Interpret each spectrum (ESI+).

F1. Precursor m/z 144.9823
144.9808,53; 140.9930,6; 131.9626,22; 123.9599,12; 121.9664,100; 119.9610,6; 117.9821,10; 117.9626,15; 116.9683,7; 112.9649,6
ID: Likely inorganic or metal-containing ion. tR 11.0 min.

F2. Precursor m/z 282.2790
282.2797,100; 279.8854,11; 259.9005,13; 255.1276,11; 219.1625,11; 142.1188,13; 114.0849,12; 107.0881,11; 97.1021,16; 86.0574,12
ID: Ion formula probably C18H36NO+. tR 9.9 min.

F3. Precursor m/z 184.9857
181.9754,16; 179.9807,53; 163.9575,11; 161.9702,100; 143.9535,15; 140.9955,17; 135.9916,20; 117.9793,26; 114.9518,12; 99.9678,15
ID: Likely inorganic or metal-containing ion. This scan alone may not settle the call. tR 11.4 min.

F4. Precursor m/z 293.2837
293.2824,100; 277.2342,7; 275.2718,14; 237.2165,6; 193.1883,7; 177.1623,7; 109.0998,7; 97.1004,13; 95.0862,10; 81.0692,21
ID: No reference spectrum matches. Formula: undetermined. Low-mass fragments fit 95.0862 C7H11+, 81.0692 C6H9+. tR 10.4 min.

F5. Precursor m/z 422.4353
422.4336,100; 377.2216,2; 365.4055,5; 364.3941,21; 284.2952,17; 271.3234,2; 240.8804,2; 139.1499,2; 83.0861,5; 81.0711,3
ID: Ion formula probably C28H56NO+. tR 13.1 min.

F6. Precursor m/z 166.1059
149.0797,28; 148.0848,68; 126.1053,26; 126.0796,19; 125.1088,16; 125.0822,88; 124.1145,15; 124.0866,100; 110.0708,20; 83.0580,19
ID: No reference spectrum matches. Formula: undetermined. Precursor loses NH3 to 149.0797. tR 14.6 min.

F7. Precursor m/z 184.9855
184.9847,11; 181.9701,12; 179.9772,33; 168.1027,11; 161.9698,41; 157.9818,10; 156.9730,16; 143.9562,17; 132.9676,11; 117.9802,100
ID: Likely inorganic or metal-containing ion. tR 10.9 min.

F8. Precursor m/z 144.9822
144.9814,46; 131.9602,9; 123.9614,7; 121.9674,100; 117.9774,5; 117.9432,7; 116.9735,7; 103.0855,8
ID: Likely inorganic or metal-containing ion. tR 10.4 min.

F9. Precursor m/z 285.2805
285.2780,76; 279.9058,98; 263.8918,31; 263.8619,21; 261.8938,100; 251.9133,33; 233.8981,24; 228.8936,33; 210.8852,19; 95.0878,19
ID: Ion formula probably C18H37O2+. This scan alone may not settle the call. Much of the strong signal is not assigned to this ion. tR 11.1 min.

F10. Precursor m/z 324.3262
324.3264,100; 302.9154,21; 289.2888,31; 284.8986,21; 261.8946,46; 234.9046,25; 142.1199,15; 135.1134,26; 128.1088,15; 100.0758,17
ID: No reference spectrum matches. Formula: undetermined. Precursor loses H2O + NH3 to 289.2888. Low-mass fragments fit 100.0758 C5H10NO+. tR 10.9 min.

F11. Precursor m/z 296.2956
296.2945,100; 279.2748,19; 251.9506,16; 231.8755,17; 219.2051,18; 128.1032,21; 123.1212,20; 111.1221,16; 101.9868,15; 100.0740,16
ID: Ion formula probably C19H38NO+. This scan alone may not settle the call. Much of the strong signal is not assigned to this ion. tR 9.9 min.

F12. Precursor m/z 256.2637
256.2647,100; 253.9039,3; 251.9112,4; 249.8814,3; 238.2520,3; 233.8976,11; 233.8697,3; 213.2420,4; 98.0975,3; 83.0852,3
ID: Ion formula probably C16H34NO+. tR 10.5 min.

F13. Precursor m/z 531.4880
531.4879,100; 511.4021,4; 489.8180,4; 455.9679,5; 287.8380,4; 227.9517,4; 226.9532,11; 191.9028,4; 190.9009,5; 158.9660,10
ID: Ion formula probably C32H64N2NaO2+. This ion alone may not settle the call. tR 13.3 min.

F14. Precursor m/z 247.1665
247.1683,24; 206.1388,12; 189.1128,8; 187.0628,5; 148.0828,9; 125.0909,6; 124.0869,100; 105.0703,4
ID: Ion formula probably C12H19N6+. This scan alone may not settle the call. tR 14.6 min.

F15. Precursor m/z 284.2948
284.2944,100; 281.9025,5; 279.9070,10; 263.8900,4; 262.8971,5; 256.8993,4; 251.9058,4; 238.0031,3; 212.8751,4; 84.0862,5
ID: Ion formula probably C18H38NO+. tR 11.4 min.

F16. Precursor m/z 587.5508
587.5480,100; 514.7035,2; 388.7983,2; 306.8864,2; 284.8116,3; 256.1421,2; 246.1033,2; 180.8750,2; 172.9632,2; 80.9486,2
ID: The ion is C36H72N2NaO2+. This ion alone may not settle the call. tR 13.1 min.

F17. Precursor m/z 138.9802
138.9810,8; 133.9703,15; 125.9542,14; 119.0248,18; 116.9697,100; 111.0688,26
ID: Likely inorganic or metal-containing ion. tR 12.3 min.

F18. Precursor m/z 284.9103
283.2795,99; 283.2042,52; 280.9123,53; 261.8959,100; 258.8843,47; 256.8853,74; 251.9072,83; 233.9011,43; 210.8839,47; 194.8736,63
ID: Likely inorganic or metal-containing ion. tR 12.9 min.

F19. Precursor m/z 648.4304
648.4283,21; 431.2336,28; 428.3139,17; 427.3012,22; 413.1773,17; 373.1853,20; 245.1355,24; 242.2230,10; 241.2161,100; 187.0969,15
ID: C33H62NO11+; most likely C33H58O11 as [M+NH4]+. No structure assigned. This ion alone may not settle the call. tR 10.0 min.

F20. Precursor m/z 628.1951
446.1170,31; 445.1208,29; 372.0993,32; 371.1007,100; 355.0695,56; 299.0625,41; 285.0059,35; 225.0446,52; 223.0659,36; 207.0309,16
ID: Likely siloxane background ion. tR 11.2 min.

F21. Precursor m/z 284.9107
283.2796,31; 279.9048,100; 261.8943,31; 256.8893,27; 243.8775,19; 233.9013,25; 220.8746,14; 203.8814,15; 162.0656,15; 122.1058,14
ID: Likely inorganic or metal-containing ion. tR 11.0 min.

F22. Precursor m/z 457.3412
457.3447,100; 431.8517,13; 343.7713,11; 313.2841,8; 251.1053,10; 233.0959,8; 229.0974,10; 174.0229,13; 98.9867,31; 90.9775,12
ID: Ion formula probably C24H51NaO4P+. This scan alone may not settle the call. tR 12.4 min.

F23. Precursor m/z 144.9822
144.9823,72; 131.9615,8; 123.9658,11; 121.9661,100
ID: Likely inorganic or metal-containing ion. tR 13.2 min.

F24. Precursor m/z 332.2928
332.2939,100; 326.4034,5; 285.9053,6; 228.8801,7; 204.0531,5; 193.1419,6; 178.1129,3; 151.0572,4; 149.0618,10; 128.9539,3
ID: Ion formula probably C20H39NNaO+. This ion alone may not settle the call. tR 10.4 min.

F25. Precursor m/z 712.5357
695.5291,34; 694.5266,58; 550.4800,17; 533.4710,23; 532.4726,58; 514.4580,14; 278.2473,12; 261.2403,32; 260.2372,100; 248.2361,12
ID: Main product ions: 694.5266 C40H72NO8+, 533.4710 C38H61O+, 532.4726 C34H62NO3+, 278.2473 C18H32NO+, 260.2372 C18H30N+. A weak lead: HexCer 34:3;O3, C40H73NO9, [M+H]+. tR 11.1 min.

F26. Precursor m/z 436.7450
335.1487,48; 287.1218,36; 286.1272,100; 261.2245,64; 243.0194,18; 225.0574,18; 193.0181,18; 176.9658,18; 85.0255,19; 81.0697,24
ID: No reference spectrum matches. Formula: undetermined. Low-mass fragments fit 81.0697 C6H9+. tR 12.1 min.

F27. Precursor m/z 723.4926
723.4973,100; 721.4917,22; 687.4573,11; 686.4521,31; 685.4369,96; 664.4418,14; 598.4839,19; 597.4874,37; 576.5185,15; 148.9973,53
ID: Ion formula probably C39H73NaO8P+. tR 13.5 min.

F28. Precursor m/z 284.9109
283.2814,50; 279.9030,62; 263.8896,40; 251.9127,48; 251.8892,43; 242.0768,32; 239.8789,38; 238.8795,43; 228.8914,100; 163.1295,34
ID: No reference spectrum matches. Formula: undetermined. tR 11.4 min.

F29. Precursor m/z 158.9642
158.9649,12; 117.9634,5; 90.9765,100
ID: Likely inorganic or metal-containing ion. tR 14.6 min.

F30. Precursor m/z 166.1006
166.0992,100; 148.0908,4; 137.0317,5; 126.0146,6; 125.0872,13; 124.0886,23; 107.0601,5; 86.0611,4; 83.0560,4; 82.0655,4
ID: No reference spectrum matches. Formula: undetermined. Precursor loses H2O to 148.0908. tR 13.2 min.

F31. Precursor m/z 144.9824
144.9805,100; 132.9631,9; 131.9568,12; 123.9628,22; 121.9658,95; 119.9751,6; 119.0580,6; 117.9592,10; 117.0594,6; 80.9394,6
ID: Ion formula probably C2H7ClO3P+. This scan alone may not settle the call. Much of the strong signal is not assigned to this ion. tR 11.6 min.

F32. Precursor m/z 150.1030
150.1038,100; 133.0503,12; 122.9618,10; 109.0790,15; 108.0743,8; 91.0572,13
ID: Ion formula probably C8H12N3+. tR 12.7 min.

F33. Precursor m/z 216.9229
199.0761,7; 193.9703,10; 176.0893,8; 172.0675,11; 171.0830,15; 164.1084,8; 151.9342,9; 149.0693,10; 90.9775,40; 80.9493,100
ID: Likely salt cluster ion: C2H2O4ClNa4+. This scan alone may not settle the call. tR 14.4 min.

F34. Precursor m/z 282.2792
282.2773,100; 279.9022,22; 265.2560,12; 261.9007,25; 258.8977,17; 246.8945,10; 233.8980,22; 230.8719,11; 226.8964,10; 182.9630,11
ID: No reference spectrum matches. Formula: undetermined. tR 11.7 min.

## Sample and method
Species: Citrus sinensis
MS platform: maXis 4G
Preparation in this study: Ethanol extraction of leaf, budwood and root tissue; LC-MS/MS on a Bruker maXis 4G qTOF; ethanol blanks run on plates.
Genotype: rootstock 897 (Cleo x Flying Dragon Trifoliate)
Setting: orchard grove
Strain: Ruby Red scion
Disease rating: 4
Material: Budwood
Extract: ethanol
Health: Sick
Data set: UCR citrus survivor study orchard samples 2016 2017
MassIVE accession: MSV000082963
